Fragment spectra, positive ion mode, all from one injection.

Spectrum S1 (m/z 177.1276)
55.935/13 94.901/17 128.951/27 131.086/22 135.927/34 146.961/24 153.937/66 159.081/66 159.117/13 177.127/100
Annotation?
Likely formula C12H16O ([M+H]+, ion C12H17O+). Much of the strong signal is not assigned to this ion. Elutes at 7.1 min.

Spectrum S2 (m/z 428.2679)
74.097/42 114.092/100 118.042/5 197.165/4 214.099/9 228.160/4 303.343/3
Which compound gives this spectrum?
By mass alone: 114.092 C6H12NO+, 74.097 C4H12N+. Elutes at 7.4 min.

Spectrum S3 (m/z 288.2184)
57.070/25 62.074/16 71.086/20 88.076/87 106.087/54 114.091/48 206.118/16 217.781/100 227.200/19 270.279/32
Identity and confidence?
By mass alone: 114.091 C6H12NO+, 106.087 C4H12NO2+, 88.076 C4H10NO+, 71.086 C5H11+, 57.070 C4H9+. Elutes at 7.5 min.

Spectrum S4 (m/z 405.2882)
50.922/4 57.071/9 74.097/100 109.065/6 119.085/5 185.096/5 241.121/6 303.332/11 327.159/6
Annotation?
By mass alone: 119.085 C9H11+, 109.065 C7H9O+, 74.097 C4H12N+. Elutes at 7.9 min.

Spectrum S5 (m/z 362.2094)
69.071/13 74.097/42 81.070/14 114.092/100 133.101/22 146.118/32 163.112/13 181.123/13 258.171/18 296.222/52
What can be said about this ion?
By mass alone: 163.112 C11H15O+, 114.092 C6H12NO+, 81.070 C6H9+, 74.097 C4H12N+, 69.071 C5H9+. Candidate ion formulas, none certain: C17H33NO5P+ (score 0.46, explains 84%). Elutes at 8.3 min.

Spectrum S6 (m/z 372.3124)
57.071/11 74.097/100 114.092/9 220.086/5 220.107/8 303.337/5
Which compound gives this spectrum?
Ion formula probably C21H42NO4+. Confidence 0.61. Elutes at 8.4 min.
Fragment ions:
- 114.092 C6H12NO+
- 74.097 C4H12N+
- 57.071 C4H9+

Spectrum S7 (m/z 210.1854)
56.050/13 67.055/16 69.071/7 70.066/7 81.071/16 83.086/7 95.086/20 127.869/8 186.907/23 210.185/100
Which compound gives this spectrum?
Composition C13H24NO+; not identified further. Confidence 1.00. Elutes at 8.4 min.
Fragment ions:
- 210.185 C13H24NO+ (precursor)
- 95.086 C7H11+ (loss of C6H13NO)
- 83.086 C6H11+ (loss of C7H13NO)
- 81.071 C6H9+ (loss of C7H15NO)
- 70.066 C4H8N+ (loss of C9H16O)
- 69.071 C5H9+ (loss of C8H15NO)
- 67.055 C5H7+ (loss of C8H17NO)
- 56.050 C3H6N+ (loss of C10H18O)
Possible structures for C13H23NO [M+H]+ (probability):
- 12% CC(=O)CCCCCCCCCCC#N (in silico)
- 6% N-prop-2-ynyldecanamide, C#CCNC(=O)CCCCCCCCC
- 5% N-[(2E,4E)-dodeca-2,4-dienyl]formamide, CCCCCCCC=CC=CCNC=O
- 77% other

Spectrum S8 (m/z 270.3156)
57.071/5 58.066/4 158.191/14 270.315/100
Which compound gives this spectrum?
Likely formula C18H40N ([M]+, ion C18H40N+). Confidence 0.87. Elutes at 8.4 min.
Fragment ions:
- 270.315 C18H40N+ (precursor)
- 158.191 C10H24N+ (loss of C8H16)
- 58.066 C3H8N+
- 57.071 C4H9+
Possible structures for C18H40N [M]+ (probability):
- 21% Dimethyldioctylammonium, CCCCCCCC[N+](C)(C)CCCCCCCC
- 79% other

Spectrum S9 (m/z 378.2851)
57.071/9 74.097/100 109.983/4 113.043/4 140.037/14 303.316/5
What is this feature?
Ion formula probably C19H40NO6+. Confidence 0.80. Elutes at 8.6 min.
Fragment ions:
- 74.097 C4H12N+
- 57.071 C4H9+

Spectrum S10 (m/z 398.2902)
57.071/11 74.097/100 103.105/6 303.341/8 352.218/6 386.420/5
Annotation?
Ion formula probably C22H40NO5+. Confidence 0.85. Elutes at 9.7 min.
Fragment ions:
- 74.097 C4H12N+
- 57.071 C4H9+

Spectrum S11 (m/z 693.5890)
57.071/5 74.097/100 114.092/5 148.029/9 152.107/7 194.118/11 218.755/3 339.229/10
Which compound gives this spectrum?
By mass alone: 152.107 C9H14NO+, 114.092 C6H12NO+, 74.097 C4H12N+. Candidate ion formulas, none certain: C40H77N4O5+ (score 0.21, explains 68%). Elutes at 11.0 min.

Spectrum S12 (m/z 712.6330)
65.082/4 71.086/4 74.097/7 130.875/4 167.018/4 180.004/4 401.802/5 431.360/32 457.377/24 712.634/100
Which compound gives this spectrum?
By mass alone: 74.097 C4H12N+, 71.086 C5H11+. Elutes at 12.0 min.

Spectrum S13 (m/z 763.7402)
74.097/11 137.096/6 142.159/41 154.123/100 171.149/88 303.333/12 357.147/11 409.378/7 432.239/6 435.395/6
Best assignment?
By mass alone: 142.159 C9H20N+, 74.097 C4H12N+. Elutes at 12.0 min.

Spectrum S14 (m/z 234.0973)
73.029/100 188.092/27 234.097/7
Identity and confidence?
Likely formula C9H15NO6 ([M+H]+, ion C9H16NO6+). Confidence 0.79. Elutes at 13.6 min.
Fragment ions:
- 234.097 C9H16NO6+ (precursor)
- 188.092 C8H14NO4+ (loss of CH2O2)
- 73.029 C3H5O2+ (loss of C6H11NO4)
Possible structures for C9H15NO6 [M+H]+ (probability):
- 10% COC(=O)C(O)CC(CC1OCCO1)=NO
- 90% other

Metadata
Source given for the study: environmental samples
Instrument: Q Exactive HF
Preparation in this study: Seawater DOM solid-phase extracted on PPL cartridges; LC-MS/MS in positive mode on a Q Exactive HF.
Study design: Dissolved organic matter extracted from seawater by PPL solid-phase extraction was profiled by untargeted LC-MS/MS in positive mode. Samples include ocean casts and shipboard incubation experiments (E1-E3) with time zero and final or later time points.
Setting: incubation experiment E3
Material: seawater dissolved organic matter
Method: LC-MS/MS positive mode, Q Exactive HF
Extract: PPL solid-phase extraction
Dataset: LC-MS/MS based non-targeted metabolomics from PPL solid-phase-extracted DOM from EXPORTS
